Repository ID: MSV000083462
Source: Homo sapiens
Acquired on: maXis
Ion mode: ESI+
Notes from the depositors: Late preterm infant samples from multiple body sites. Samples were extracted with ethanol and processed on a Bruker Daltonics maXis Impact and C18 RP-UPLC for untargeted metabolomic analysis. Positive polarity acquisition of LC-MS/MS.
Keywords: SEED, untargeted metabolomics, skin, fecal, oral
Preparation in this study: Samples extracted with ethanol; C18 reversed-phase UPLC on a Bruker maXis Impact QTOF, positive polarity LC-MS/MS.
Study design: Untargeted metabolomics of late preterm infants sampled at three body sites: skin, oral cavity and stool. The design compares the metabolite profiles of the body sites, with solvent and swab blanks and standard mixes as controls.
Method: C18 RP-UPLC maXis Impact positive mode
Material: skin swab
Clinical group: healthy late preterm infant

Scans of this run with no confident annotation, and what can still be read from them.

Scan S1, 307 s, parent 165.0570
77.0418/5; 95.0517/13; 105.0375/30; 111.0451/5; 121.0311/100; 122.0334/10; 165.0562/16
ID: Ranked ion formulas (unconfirmed): C6H13O3S+ (score 0.41, explains 74%).

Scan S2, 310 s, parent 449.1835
105.0345/17 (C7H5O+); 149.0258/22; 149.0616/81 (C9H9O2+); 150.0280/3; 150.0655/8; 189.1152/3; 193.0872/3 (C11H13O3+); 215.0222/5; 227.1307/4 (C12H19O4+); 229.0709/13; 327.1445/12; 333.0943/5 (C15H18NaO7+); 337.0306/24; 393.0930/15; 394.0921/6; 447.2444/4; 449.1841/100 (C21H30NaO9+ precursor)
ID: Ion formula probably C21H30NaO9+. This scan alone may not settle the call.

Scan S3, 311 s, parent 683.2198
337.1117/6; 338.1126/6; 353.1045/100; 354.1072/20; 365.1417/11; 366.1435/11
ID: Ranked ion formulas (unconfirmed): C31H39O17+ (score 0.65, explains 96%). If right, neutral C31H38O17, [M+H]+.

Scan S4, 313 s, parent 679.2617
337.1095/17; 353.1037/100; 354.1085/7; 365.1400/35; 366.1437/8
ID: Ranked ion formulas (unconfirmed): C33H43O15+ (score 0.47, explains 100%).

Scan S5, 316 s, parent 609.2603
143.0889/10; 145.1015/6 (C11H13+); 157.1018/5 (C12H13+); 169.1024/7 (C13H13+); 227.1480/23; 245.1570/4 (C16H21O2+); 249.1284/6; 261.1172/8; 287.1667/5 (C18H23O3+); 309.1488/6; 353.1035/5 (C11H22NaO11+); 369.1724/10 (C15H29O10+); 387.1728/6; 429.1967/18 (C17H33O12+); 430.1966/5; 489.2160/33; 490.2207/11; 549.2382/83; 550.2420/20; 606.3866/4; 607.3499/6; 609.2603/100
ID: C28H42NaO13+; most likely C28H42O13 as [M+Na]+. No structure assigned. This scan alone may not settle the call.

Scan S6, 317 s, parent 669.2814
169.1034/11 (C13H13+); 227.1466/22; 228.1489/5; 287.1683/5; 309.1506/4 (C20H21O3+); 337.1093/72; 338.1129/14; 339.1105/3 (C16H19O8+); 353.1052/57; 354.1070/13; 369.1726/7 (C15H29O10+); 370.1822/3; 429.1946/10 (C17H33O12+); 489.2161/18; 490.2140/3; 549.2367/27; 550.2449/9; 609.2599/57; 610.2621/20; 611.2620/5; 622.0356/3; 669.2814/100 (C30H46NaO15+ precursor)
ID: Ion formula probably C30H46NaO15+.

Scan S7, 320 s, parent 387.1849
93.0710/4 (C7H9+); 103.0530/4 (C8H7+); 105.0717/100 (C8H9+); 106.0751/15; 119.0509/5 (C8H7O+); 121.0663/18 (C8H9O+)
ID: Tentatively Cc1ccc(C2OC3COC(c4ccc(C)cc4)OC3C(C(O)CO)O2)cc1 (C22H26O6, [M+H]+).
Candidates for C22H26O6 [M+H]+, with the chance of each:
  Cc1ccc(C2OC3COC(c4ccc(C)cc4)OC3C(C(O)CO)O2)cc1, p=0.51
  Cc1ccc(C2OCC(C3OC(c4ccc(C)cc4)OC3C(O)CO)O2)cc1, p=0.05
  Cc1ccc(C2OCC(C(O)C(O)C3COC(c4ccc(C)cc4)O3)O2)cc1, p=0.04
  not listed, p=0.40

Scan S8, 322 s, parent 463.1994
149.0632/2; 233.0808/4; 243.0849/6; 341.1584/2; 347.1140/22 (C16H20NaO7+); 348.1183/3; 461.2199/2; 461.2628/2; 463.1985/100 (C22H32NaO9+ precursor)
ID: C22H32NaO9+; most likely C22H32O9 as [M+Na]+. No structure assigned. This scan alone may not settle the call.

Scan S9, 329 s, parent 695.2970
131.0876/4 (C10H11+); 149.0638/3; 169.1043/3; 253.1607/20 (C18H21O+); 313.1820/5 (C20H25O3+); 337.1070/3; 349.2015/2; 351.2168/4; 365.1396/7; 366.1422/2; 372.2124/3; 381.2261/2; 385.1936/4; 389.2256/2; 455.2058/6; 515.2291/6; 575.2532/14; 576.2546/8; 635.2739/42; 636.2797/21; 637.2766/3; 695.2971/100 (C32H48NaO15+ precursor)
ID: Ion formula probably C32H48NaO15+. This scan alone may not settle the call.

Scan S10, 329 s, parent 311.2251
91.0561/5 (C7H7+); 105.0356/42 (C7H5O+); 119.0487/12 (C8H7O+); 131.0892/5; 147.0464/6; 149.0609/100 (C9H9O2+); 150.0678/5; 197.0117/4
ID: Ion formula probably C18H31O4+. This scan alone may not settle the call.

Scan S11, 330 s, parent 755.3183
195.1184/5 (C15H15+); 253.1628/10 (C11H25O6+); 254.1647/3; 313.1834/10; 455.2085/4; 515.2318/7; 575.2520/10; 576.2499/3; 635.2723/17; 636.2764/7; 695.2970/51; 696.2986/17; 697.3068/4; 755.3170/100 (C34H52NaO17+ precursor)
ID: Ion formula probably C34H52NaO17+.

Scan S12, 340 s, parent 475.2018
105.0338/17 (C7H5O+); 149.0262/7; 149.0602/100 (C9H9O2+); 150.0636/9; 163.0768/5 (C10H11O2+); 257.0999/6 (C12H17O6+); 261.1102/4 (C15H17O4+); 473.2487/4; 473.3167/6
ID: C25H31O9+; most likely C25H30O9 as [M+H]+. No structure assigned. Another ion of the same compound would help confirm this.

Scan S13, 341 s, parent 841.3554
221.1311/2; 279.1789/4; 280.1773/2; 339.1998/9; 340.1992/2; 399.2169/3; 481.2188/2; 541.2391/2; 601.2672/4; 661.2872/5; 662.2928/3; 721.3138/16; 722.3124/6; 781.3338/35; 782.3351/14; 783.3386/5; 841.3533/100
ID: Precursor loses C2H4O2 to 781.3338, C6H12O6 to 661.2872.

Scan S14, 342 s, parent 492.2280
105.0327/14 (C7H5O+); 107.0865/8 (C8H11+); 129.0540/10 (C6H9O3+); 149.0267/20; 149.0619/100 (C9H9O2+); 150.0631/11; 163.0768/55 (C10H11O2+); 233.0775/32; 233.1087/8; 261.1157/7; 267.0589/6; 277.0733/30 (C14H13O6+); 285.0638/7; 375.1437/18 (C20H23O7+); 381.0992/53; 489.3022/10
ID: Ion formula probably C25H34NO9+. Another ion of the same compound would help confirm this.

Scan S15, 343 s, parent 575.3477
97.1029/8 (C7H13+); 125.0979/19 (C8H13O+); 143.1076/7 (C8H15O2+); 171.1018/15 (C9H15O3+); 189.1129/20 (C9H17O4+); 227.1290/23 (C12H19O4+); 228.1320/5; 245.1384/10 (C12H21O5+); 261.1110/58 (C15H17O4+); 262.1159/6; 337.1083/100; 338.1114/16; 365.1415/19 (C15H25O10+); 366.1381/6; 369.2287/10 (C20H33O6+); 387.2420/24 (C20H35O7+); 388.2444/4; 397.2265/8 (C21H33O7+); 415.2369/11 (C21H35O8+); 539.3273/5 (C29H47O9+ (2 H2O lost)); 557.3372/7 (C29H49O10+ (H2O lost))
ID: Ion formula probably C29H51O11+. This scan alone may not settle the call.
